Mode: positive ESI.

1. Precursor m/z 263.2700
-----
104.9924	14%
132.1385	100% "C7H18NO+ loss of C7H17NO"
203.1075	3%
217.1589	2%
245.1173	3%
245.1537	6%
245.1909	2%
245.2264	3%
-----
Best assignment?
Best ion formula, uncertain: C14H35N2O2+. tR 852 s.

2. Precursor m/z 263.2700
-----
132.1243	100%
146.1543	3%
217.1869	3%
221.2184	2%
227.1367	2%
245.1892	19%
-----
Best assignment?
Best ion formula, uncertain: C14H35N2O2+. This scan alone may not settle the call. tR 853 s.

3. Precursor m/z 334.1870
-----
97.0648	68% "C6H9O+"
99.0438	62% "C5H7O2+"
101.0601	41% "C5H9O2+"
113.0602	41% "C6H9O2+"
115.0755	26% "C6H11O2+"
120.8565	14%
125.0601	19% "C7H9O2+"
127.0745	25%
131.0704	49% "C6H11O3+"
133.0023	18%
134.9351	16%
169.0862	30% "C9H13O3+ loss of C6H15NO4"
190.8718	14%
201.1125	16% "C10H17O4+ loss of C5H11NO3"
215.1279	100% "C11H19O4+ loss of C4H9NO3"
235.0401	16%
292.9833	14%
316.1885	16%
316.2306	14%
-----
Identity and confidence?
Best ion formula, uncertain: C15H28NO7+. The call may need more than this one scan. tR 858 s.

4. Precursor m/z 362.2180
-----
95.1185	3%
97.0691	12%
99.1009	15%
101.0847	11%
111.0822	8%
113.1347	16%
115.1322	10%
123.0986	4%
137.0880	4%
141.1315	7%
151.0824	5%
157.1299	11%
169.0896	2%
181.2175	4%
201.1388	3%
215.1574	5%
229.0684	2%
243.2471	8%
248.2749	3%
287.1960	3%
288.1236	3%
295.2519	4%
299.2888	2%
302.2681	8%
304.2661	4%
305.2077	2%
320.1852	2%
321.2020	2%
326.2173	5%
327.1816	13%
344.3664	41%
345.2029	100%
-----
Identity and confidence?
Composition C17H32NO7+; not identified further. This scan alone may not settle the call. tR 860 s.

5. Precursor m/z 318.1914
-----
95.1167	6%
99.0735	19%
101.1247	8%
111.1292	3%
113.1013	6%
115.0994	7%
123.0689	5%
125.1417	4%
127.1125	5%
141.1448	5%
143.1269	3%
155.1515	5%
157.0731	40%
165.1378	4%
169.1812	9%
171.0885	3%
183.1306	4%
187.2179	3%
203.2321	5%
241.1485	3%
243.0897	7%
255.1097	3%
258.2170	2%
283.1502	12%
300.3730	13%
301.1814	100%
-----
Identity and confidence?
Composition C15H28NO6+; not identified further. This scan alone may not settle the call. Much of the strong signal is not assigned to this ion. tR 861 s.

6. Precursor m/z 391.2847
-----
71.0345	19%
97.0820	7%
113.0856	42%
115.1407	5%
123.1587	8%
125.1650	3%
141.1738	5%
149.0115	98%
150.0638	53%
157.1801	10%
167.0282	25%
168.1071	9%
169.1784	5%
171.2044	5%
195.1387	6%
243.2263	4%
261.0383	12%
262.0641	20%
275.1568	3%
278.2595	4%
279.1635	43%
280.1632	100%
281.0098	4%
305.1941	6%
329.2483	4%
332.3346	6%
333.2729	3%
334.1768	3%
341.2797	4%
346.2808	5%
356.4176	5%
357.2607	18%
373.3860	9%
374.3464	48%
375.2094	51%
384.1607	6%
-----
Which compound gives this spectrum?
Best ion formula, uncertain: C24H39O4+. Much of the strong signal is not assigned to this ion. tR 866 s.

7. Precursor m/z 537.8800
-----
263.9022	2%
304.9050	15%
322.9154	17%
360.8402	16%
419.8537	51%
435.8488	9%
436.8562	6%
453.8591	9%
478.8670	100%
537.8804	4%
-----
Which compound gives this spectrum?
Likely inorganic or metal-containing ion. tR 866 s.

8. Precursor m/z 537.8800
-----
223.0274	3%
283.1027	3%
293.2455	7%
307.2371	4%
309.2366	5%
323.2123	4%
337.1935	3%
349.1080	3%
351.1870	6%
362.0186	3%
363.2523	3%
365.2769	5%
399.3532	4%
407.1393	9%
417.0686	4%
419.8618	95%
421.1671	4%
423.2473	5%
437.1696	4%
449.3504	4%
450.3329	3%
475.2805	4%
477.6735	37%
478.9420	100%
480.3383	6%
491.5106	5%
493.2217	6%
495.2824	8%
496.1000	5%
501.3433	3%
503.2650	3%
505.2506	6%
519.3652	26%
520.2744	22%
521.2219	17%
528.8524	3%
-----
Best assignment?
Likely inorganic or metal-containing ion. This scan alone may not settle the call. tR 867 s.

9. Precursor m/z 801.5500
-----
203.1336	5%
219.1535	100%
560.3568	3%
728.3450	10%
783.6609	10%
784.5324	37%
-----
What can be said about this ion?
Best ion formula, uncertain: C48H73N4O6+. This scan alone may not settle the call. Much of the strong signal is not assigned to this ion. tR 879 s.

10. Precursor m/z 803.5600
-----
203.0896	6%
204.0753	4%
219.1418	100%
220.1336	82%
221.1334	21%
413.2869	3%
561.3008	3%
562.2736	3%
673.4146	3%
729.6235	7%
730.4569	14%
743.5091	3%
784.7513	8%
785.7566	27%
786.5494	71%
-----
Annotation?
Best ion formula, uncertain: C48H73N4O6+. What was isolated is the M+2 isotope of that ion. tR 880 s.

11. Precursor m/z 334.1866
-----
97.0648	42% "C6H9O+"
99.0442	39% "C5H7O2+"
101.0594	39% "C5H9O2+"
113.0598	40% "C6H9O2+"
115.0754	35% "C6H11O2+"
123.0800	17% "C8H11O+"
128.0069	11%
131.0705	20% "C6H11O3+"
139.1083	11%
169.0866	29% "C9H13O3+ loss of C6H15NO4"
171.9326	12%
192.8958	13%
215.1281	100% "C11H19O4+ loss of C4H9NO3"
241.2709	17%
316.2237	14%
-----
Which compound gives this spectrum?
Best ion formula, uncertain: C15H28NO7+. The call may need more than this one scan. tR 882 s.

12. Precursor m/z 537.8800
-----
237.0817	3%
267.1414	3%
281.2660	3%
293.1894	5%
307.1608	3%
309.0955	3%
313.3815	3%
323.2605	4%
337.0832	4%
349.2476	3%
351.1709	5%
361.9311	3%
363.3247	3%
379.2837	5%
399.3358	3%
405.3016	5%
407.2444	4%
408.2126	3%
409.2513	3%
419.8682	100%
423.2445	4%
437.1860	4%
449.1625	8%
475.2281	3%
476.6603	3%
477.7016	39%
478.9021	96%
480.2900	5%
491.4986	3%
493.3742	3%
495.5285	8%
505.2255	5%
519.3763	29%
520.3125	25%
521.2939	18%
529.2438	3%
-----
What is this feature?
Likely inorganic or metal-containing ion. This scan alone may not settle the call. tR 884 s.

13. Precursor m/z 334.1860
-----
97.0646	59% "C6H9O+"
99.0440	55% "C5H7O2+"
101.0597	33% "C5H9O2+"
109.0643	18% "C7H9O+"
111.0441	17% "C6H7O2+"
111.0799	18% "C7H11O+"
113.0606	38% "C6H9O2+"
115.0757	38% "C6H11O2+"
123.0803	32% "C8H11O+"
131.0698	27% "C6H11O3+"
169.0855	20% "C9H13O3+ loss of C6H15NO4"
172.0937	14%
215.1281	100% "C11H19O4+ loss of C4H9NO3"
241.2710	20%
306.0950	11%
306.1181	12%
316.1939	22%
-----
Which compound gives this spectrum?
Best ion formula, uncertain: C15H28NO7+. The call may need more than this one scan. tR 889 s.

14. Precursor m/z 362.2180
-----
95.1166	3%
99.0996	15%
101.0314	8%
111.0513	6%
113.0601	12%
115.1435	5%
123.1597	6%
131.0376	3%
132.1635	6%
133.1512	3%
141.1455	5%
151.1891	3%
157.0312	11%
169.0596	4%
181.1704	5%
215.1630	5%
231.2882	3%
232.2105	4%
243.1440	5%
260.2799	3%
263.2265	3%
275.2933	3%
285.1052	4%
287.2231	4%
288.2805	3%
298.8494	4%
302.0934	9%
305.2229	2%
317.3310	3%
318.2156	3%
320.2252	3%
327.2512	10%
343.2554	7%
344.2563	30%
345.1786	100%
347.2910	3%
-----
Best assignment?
Composition C17H32NO7+; not identified further. This scan alone may not settle the call. tR 891 s.

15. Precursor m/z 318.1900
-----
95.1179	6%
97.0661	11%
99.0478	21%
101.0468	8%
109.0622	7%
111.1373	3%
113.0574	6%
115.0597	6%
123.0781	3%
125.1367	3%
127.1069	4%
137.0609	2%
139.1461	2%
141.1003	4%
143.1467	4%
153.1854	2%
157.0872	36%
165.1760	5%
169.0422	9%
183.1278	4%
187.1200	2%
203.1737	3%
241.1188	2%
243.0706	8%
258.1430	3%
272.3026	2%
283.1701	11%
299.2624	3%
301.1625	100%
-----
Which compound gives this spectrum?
Composition C15H28NO6+; not identified further. This scan alone may not settle the call. tR 892 s.

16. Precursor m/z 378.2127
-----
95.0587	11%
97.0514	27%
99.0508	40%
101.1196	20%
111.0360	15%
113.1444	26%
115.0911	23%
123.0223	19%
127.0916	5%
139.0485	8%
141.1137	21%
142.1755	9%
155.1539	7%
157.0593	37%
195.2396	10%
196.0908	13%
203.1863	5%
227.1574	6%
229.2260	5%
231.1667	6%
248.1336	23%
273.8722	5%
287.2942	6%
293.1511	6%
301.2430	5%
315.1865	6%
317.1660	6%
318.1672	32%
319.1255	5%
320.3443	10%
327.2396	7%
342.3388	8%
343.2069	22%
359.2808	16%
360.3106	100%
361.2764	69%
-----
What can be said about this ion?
By mass alone: 155.1539 C9H19N2+, 141.1137 C6H13N4+. tR 895 s.

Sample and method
Mass spectrometer: LTQ Velos ETD
Study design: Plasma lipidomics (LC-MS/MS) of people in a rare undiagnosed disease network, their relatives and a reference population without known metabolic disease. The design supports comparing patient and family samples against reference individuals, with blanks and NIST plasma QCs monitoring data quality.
Run type: pooled QC
Method: LC-MS/MS lipidomics positive mode
Study: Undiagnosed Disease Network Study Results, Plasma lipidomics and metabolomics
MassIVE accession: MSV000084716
